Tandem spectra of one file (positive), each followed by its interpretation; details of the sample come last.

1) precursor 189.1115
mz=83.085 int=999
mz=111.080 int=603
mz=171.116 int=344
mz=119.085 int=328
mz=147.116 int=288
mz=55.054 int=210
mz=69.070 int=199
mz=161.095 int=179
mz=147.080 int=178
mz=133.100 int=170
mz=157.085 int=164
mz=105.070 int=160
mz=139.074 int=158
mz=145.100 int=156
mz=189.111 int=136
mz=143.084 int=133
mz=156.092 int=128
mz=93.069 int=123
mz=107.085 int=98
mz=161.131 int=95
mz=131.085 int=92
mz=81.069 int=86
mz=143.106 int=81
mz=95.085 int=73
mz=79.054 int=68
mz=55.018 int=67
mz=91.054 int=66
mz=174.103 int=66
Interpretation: Tentatively Azelaic acid, O=C(O)CCCCCCCC(=O)O or a related isomer (C9H16O4, [M+H]+). (p = 0.53). It comes off at 536 s.
Chance of each structure for C9H16O4 [M+H]+: Suberic acid monomethyl ester, COC(=O)CCCCCCC(=O)O, p=0.08; Azelaic acid, O=C(O)CCCCCCCC(=O)O, p=0.04; not listed, p=0.88
Peaks: 189.111 = precursor; 157.085 = C8H13O3+ (CH4O lost); 143.106 = C8H15O2+ (CH2O2 lost); 139.074 = C8H11O2+ (CH6O2 lost); 111.080 = C7H11O+ (C2H6O3 lost); 107.085 = C8H11+ (CH6O4 lost); 105.070 = C8H9+ (CH8O4 lost); 95.085 = C7H11+ (C2H6O4 lost); 93.069 = C7H9+ (C2H8O4 lost); 91.054 = C7H7+ (C2H10O4 lost); 83.085 = C6H11+; 81.069 = C6H9+; 79.054 = C6H7+; 69.070 = C5H9+; 55.054 = C4H7+; 55.018 = C3H3O+

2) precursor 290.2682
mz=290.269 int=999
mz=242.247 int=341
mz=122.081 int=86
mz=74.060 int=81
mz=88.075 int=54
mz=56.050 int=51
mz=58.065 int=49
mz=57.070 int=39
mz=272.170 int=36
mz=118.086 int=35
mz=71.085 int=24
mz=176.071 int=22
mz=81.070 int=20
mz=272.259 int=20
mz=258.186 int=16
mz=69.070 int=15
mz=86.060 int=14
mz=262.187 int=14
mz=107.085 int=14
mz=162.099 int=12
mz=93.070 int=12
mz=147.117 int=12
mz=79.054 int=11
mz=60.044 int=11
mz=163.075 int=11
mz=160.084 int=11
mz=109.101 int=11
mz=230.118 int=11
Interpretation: C16H36NO3+; most likely C16H35NO3 as [M+H]+. No structure assigned. Class: Organonitrogen compounds. (p = 0.86). It comes off at 539 s.
Chance of each structure for C16H35NO3 [M+H]+: N,N-bis(2-hydroxyethyl)dodecan-1-amine oxide, CCCCCCCCCCCC[N+]([O-])(CCO)CCO, p=0.49; not listed, p=0.51
Peaks: 290.269 = precursor; 242.247 = C15H32NO+ (CH4O2 lost); 122.081 = C4H12NO3+; 118.086 = C5H12NO2+; 88.075 = C4H10NO+; 86.060 = C4H8NO+; 81.070 = C6H9+; 74.060 = C3H8NO+; 71.085 = C5H11+; 69.070 = C5H9+; 58.065 = C3H8N+; 57.070 = C4H9+; 56.050 = C3H6N+

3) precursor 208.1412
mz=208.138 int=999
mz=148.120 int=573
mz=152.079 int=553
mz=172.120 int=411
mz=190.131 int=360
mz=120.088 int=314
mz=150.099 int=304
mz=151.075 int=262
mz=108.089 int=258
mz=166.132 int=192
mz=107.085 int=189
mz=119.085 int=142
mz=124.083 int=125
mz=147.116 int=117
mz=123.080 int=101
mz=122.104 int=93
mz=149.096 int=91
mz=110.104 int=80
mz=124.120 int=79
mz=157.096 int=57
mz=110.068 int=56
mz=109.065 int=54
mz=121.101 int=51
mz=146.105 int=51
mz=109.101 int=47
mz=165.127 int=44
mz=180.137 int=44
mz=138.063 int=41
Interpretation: The ion is C13H19O2+. The selected precursor is its M+1 isotope peak. It comes off at 543 s.

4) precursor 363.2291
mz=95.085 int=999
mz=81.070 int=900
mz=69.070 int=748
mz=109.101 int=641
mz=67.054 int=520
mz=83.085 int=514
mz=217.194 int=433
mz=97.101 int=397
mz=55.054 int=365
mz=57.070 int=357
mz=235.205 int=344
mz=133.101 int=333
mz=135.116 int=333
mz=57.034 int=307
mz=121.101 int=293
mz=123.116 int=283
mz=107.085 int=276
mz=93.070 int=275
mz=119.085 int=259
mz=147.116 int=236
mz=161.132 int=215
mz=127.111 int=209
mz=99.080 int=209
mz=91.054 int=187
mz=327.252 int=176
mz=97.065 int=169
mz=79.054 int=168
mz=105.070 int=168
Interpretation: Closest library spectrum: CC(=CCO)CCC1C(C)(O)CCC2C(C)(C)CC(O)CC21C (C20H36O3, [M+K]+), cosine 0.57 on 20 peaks; too weak to name it. Formula candidates: C18H36O5P+ 0.55. The first would be C18H35O5P as [M+H]+. If C18H36O5P+: fragment formulas: 235.205 C16H27O+, 217.194 C16H25+, 161.132 C12H17+, 147.116 C11H15+, 135.116 C10H15+, 133.101 C10H13+, 127.111 C8H15O+, 123.116 C9H15+, 121.101 C9H13+, 119.085 C9H11+, 109.101 C8H13+, 107.085 C8H11+, 105.070 C8H9+, 99.080 C6H11O+, 97.101 C7H13+, 97.065 C6H9O+, 95.085 C7H11+, 93.070 C7H9+, 91.054 C7H7+, 83.085 C6H11+, 81.070 C6H9+, 79.054 C6H7+, 69.070 C5H9+, 67.054 C5H7+, 57.070 C4H9+, 57.034 C3H5O+, 55.054 C4H7+. It comes off at 553 s.

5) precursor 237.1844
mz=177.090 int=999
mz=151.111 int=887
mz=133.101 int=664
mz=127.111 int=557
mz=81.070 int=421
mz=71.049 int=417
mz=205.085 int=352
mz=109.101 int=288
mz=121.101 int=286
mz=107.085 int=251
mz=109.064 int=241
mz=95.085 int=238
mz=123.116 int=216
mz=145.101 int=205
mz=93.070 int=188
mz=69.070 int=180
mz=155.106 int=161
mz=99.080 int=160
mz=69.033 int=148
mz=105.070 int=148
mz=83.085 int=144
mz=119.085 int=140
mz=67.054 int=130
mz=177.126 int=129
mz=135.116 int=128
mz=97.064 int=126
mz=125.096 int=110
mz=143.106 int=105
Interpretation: The ion is C15H25O2+. (p = 1.00). It comes off at 560 s.
Peaks: 155.106 = C9H15O2+ (C6H10 lost); 151.111 = C10H15O+ (C5H10O lost); 143.106 = C8H15O2+ (C7H10 lost); 135.116 = C10H15+; 133.101 = C10H13+; 127.111 = C8H15O+; 125.096 = C8H13O+; 123.116 = C9H15+; 121.101 = C9H13+; 119.085 = C9H11+; 109.101 = C8H13+; 109.064 = C7H9O+; 107.085 = C8H11+; 105.070 = C8H9+; 99.080 = C6H11O+; 97.064 = C6H9O+; 95.085 = C7H11+; 93.070 = C7H9+; 83.085 = C6H11+; 81.070 = C6H9+; 71.049 = C4H7O+; 69.070 = C5H9+; 69.033 = C4H5O+; 67.054 = C5H7+

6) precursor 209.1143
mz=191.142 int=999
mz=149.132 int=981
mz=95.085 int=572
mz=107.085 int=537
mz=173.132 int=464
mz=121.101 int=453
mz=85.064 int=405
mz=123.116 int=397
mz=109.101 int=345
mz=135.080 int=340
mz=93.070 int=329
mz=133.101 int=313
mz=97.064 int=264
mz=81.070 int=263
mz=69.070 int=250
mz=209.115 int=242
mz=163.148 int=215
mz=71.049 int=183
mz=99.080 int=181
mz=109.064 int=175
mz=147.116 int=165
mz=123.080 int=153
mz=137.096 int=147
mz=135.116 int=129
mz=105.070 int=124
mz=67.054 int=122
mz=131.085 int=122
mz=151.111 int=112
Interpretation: Ion formula probably C10H18NaO3+. (p = 0.87). It comes off at 562 s.
Peaks: 209.115 = precursor; 151.111 = C10H15O+ (H3NaO2 lost); 137.096 = C9H13O+ (CH5NaO2 lost); 135.116 = C10H15+ (H3NaO3 lost); 135.080 = C9H11O+ (CH7NaO2 lost); 133.101 = C10H13+ (H5NaO3 lost); 131.085 = C10H11+ (H7NaO3 lost); 123.116 = C9H15+ (CH3NaO3 lost); 123.080 = C8H11O+ (C2H7NaO2 lost); 121.101 = C9H13+ (CH5NaO3 lost); 109.101 = C8H13+; 109.064 = C7H9O+; 107.085 = C8H11+; 105.070 = C8H9+; 99.080 = C6H11O+; 97.064 = C6H9O+; 95.085 = C7H11+; 93.070 = C7H9+; 85.064 = C5H9O+; 81.070 = C6H9+; 71.049 = C4H7O+; 69.070 = C5H9+; 67.054 = C5H7+

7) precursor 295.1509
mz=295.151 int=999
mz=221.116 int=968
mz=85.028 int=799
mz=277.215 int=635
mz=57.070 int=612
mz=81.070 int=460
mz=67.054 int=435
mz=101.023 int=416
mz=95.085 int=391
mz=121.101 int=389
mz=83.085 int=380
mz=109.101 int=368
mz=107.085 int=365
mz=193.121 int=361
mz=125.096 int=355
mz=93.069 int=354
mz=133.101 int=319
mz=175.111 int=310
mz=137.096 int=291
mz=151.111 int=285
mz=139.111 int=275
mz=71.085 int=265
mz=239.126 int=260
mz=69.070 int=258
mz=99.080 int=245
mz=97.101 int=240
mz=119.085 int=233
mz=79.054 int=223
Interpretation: Ion formula probably C14H24NaO5+. This ion alone may not settle the call. (p = 0.87). It comes off at 573 s.
Peaks: 295.151 = precursor; 239.126 = C13H19O4+ (CH5NaO lost); 221.116 = C13H17O3+ (CH7NaO2 lost); 193.121 = C12H17O2+; 175.111 = C12H15O+; 151.111 = C10H15O+; 139.111 = C9H15O+; 137.096 = C9H13O+; 133.101 = C10H13+; 125.096 = C8H13O+; 121.101 = C9H13+; 119.085 = C9H11+; 109.101 = C8H13+; 107.085 = C8H11+; 101.023 = C4H5O3+; 99.080 = C6H11O+; 97.101 = C7H13+; 95.085 = C7H11+; 93.069 = C7H9+; 85.028 = C4H5O2+; 83.085 = C6H11+; 81.070 = C6H9+; 79.054 = C6H7+; 71.085 = C5H11+; 69.070 = C5H9+; 67.054 = C5H7+; 57.070 = C4H9+

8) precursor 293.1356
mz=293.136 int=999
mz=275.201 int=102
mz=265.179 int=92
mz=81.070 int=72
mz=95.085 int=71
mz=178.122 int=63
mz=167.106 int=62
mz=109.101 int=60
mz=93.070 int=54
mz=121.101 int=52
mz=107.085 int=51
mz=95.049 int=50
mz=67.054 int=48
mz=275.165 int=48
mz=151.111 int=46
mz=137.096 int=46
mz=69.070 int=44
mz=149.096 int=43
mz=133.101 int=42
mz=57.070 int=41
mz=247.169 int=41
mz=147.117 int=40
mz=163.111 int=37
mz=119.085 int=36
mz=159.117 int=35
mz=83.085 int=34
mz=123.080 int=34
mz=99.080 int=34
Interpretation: C14H22NaO5+; most likely C14H22O5 as [M+Na]+. No structure assigned. (p = 0.84). It comes off at 576 s.
Peaks: 293.136 = precursor; 167.106 = C10H15O2+; 163.111 = C11H15O+; 159.117 = C12H15+; 151.111 = C10H15O+; 149.096 = C10H13O+; 147.117 = C11H15+; 137.096 = C9H13O+; 133.101 = C10H13+; 123.080 = C8H11O+; 121.101 = C9H13+; 119.085 = C9H11+; 109.101 = C8H13+; 107.085 = C8H11+; 99.080 = C6H11O+; 95.085 = C7H11+; 95.049 = C6H7O+; 93.070 = C7H9+; 83.085 = C6H11+; 81.070 = C6H9+; 69.070 = C5H9+; 67.054 = C5H7+; 57.070 = C4H9+

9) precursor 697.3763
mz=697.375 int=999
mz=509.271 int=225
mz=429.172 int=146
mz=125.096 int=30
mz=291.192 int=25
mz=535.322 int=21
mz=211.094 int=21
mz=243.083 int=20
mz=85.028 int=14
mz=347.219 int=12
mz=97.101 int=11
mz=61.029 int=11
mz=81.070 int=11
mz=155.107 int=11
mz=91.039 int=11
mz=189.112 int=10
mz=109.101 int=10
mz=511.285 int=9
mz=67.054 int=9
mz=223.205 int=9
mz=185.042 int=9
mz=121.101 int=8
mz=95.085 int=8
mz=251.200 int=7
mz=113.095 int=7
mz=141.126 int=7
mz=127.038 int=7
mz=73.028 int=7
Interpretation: C34H58NaO13+; most likely C34H58O13 as [M+Na]+. No structure assigned. (p = 0.74). It comes off at 582 s.
Peaks: 697.375 = precursor; 535.322 = C28H48NaO8+; 511.285 = C25H44NaO9+; 429.172 = C18H30NaO10+; 291.192 = C16H28NaO3+; 243.083 = C9H16NaO6+; 211.094 = C9H16NaO4+; 189.112 = C9H17O4+; 155.107 = C9H15O2+; 125.096 = C8H13O+; 109.101 = C8H13+; 97.101 = C7H13+; 91.039 = C3H7O3+; 85.028 = C4H5O2+; 81.070 = C6H9+; 67.054 = C5H7+; 61.029 = C2H5O2+

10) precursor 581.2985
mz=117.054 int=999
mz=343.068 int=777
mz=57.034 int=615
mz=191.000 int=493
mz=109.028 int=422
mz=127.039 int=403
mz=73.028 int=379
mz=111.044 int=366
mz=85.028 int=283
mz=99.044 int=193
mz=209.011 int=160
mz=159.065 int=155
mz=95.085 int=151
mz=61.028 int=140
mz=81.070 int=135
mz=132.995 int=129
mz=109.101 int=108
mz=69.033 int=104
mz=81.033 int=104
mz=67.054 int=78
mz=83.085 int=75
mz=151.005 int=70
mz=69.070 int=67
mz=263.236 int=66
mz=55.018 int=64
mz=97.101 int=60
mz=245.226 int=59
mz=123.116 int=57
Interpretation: Formula candidates: C27H49O11S+ 0.66. The first would be C27H48O11S as [M+H]+. If C27H49O11S+: fragment formulas: 343.068 C11H19O10S+, 263.236 C18H31O+, 245.226 C18H29+, 209.011 C6H9O6S+, 191.000 C6H7O5S+, 159.065 C7H11O4+, 151.005 C4H7O4S+, 132.995 C4H5O3S+, 127.039 C6H7O3+, 123.116 C9H15+, 117.054 C5H9O3+, 111.044 C6H7O2+, 109.101 C8H13+, 109.028 C6H5O2+, 99.044 C5H7O2+, 97.101 C7H13+, 95.085 C7H11+, 85.028 C4H5O2+, 83.085 C6H11+, 81.070 C6H9+, 81.033 C5H5O+, 73.028 C3H5O2+, 69.070 C5H9+, 69.033 C4H5O+, 67.054 C5H7+, 61.028 C2H5O2+, 57.034 C3H5O+, 55.018 C3H3O+. It comes off at 586 s.

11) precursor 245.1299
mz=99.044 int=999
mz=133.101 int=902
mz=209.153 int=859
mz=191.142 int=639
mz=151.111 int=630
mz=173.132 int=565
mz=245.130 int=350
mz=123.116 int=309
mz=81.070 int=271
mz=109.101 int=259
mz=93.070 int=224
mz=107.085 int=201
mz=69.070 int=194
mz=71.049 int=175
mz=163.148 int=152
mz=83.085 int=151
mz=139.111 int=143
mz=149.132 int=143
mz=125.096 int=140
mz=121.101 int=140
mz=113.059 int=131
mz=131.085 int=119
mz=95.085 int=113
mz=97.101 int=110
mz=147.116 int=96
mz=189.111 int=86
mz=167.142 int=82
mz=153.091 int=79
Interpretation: Ion formula probably C14H22KO+. This ion alone may not settle the call. (p = 0.62). It comes off at 599 s.
Peaks: 245.130 = precursor; 191.142 = C13H19O+ (CH3K lost); 173.132 = C13H17+ (CH5KO lost); 167.142 = C11H19O+ (C3H3K lost); 163.148 = C12H19+ (C2H3KO lost); 151.111 = C10H15O+ (C4H7K lost); 149.132 = C11H17+ (C3H5KO lost); 147.116 = C11H15+ (C3H7KO lost); 139.111 = C9H15O+; 133.101 = C10H13+; 131.085 = C10H11+; 125.096 = C8H13O+; 123.116 = C9H15+; 121.101 = C9H13+; 109.101 = C8H13+; 107.085 = C8H11+; 97.101 = C7H13+; 95.085 = C7H11+; 93.070 = C7H9+; 83.085 = C6H11+; 81.070 = C6H9+; 71.049 = C4H7O+; 69.070 = C5H9+

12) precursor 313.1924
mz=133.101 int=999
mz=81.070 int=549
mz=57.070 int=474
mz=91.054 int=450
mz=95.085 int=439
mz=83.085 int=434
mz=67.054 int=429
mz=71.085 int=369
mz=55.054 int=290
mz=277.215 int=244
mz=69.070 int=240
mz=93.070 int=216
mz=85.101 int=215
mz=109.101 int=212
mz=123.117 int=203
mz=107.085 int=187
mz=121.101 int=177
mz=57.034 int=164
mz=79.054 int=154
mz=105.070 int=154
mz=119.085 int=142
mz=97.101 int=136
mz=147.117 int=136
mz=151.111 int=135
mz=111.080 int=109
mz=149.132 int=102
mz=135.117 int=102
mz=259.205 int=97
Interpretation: Formula candidates: C17H30O3P+ 0.28. Neutral losses: HCl to 277.215. By mass alone: 151.111 C10H15O+, 149.132 C11H17+, 147.117 C11H15+, 135.117 C10H15+, 133.101 C10H13+, 123.117 C9H15+, 121.101 C9H13+, 119.085 C9H11+, 111.080 C7H11O+, 109.101 C8H13+, 107.085 C8H11+, 105.070 C8H9+, 97.101 C7H13+, 95.085 C7H11+, 93.070 C7H9+, 91.054 C7H7+, 85.101 C6H13+, 83.085 C6H11+, 81.070 C6H9+, 79.054 C6H7+, 71.085 C5H11+, 69.070 C5H9+, 67.054 C5H7+, 57.070 C4H9+, 57.034 C3H5O+, 55.054 C4H7+. It comes off at 600 s.

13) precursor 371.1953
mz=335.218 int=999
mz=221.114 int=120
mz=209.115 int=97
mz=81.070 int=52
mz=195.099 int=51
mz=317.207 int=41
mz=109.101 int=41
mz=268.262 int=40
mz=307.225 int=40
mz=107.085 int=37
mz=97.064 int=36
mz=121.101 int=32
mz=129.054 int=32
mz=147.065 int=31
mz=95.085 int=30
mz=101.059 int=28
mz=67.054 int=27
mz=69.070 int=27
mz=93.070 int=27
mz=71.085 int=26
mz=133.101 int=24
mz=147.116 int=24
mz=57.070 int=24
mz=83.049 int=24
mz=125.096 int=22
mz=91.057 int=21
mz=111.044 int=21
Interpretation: C18H33ClNaO4+; most likely C18H33ClO4 as [M+Na]+. No structure assigned. (p = 0.83). It comes off at 601 s.
Chance of each structure for C18H33ClO4 [M+Na]+: CCCCCC(O)C(Cl)C=CC(O)CCCCCCCC(=O)O (in silico), p=0.05; CCCCCC(O)C=CC(Cl)C(O)CCCCCCCC(=O)O (in silico), p=0.03; CCCCCC(Cl)C(O)C=CC(O)CCCCCCCC(=O)O (in silico), p=0.03; not listed, p=0.89
Peaks: 335.218 = C18H32NaO4+ (HCl lost); 307.225 = C17H32NaO3+ (CHClO lost); 221.114 = C11H18NaO3+; 209.115 = C10H18NaO3+; 195.099 = C9H16NaO3+; 109.101 = C8H13+; 81.070 = C6H9+

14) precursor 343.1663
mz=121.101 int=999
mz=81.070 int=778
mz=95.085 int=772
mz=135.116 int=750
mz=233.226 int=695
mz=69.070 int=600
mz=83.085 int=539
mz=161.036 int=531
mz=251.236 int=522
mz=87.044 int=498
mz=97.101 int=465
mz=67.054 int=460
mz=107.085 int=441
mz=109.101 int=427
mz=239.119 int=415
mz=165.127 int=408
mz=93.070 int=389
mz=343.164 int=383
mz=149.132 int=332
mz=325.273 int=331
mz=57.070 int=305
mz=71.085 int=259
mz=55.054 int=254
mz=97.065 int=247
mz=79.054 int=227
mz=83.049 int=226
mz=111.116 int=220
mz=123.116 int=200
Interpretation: Formula candidates: C17H28O5P+ 0.83. If C17H28O5P+: main product ions: 165.127 C11H17O+, 161.036 C6H10O3P+, 149.132 C11H17+, 135.116 C10H15+, 123.116 C9H15+, 121.101 C9H13+, 111.116 C8H15+, 109.101 C8H13+, 107.085 C8H11+, 97.101 C7H13+, 97.065 C6H9O+, 95.085 C7H11+, 93.070 C7H9+, 87.044 C4H7O2+, 83.085 C6H11+, 83.049 C5H7O+, 81.070 C6H9+, 79.054 C6H7+, 71.085 C5H11+, 69.070 C5H9+, 67.054 C5H7+, 57.070 C4H9+, 55.054 C4H7+. It comes off at 602 s.

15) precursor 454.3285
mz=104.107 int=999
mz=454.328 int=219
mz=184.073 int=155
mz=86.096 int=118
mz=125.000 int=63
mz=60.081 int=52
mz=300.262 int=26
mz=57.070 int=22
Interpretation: Likely the lipid LPC O-14:0 (C22H48NO6P, [M+H]+). (p = 0.81). It comes off at 602 s.
Peaks: 454.328 = precursor; 184.073 = C5H15NO4P+; 125.000 = C2H6O4P+; 104.107 = C5H14NO+; 86.096 = C5H12N+; 60.081 = C3H10N+

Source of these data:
Source given for the study: environmental samples
Method: laboratory 16
Extract: PPL solid-phase extraction
Material: algae extract
Project: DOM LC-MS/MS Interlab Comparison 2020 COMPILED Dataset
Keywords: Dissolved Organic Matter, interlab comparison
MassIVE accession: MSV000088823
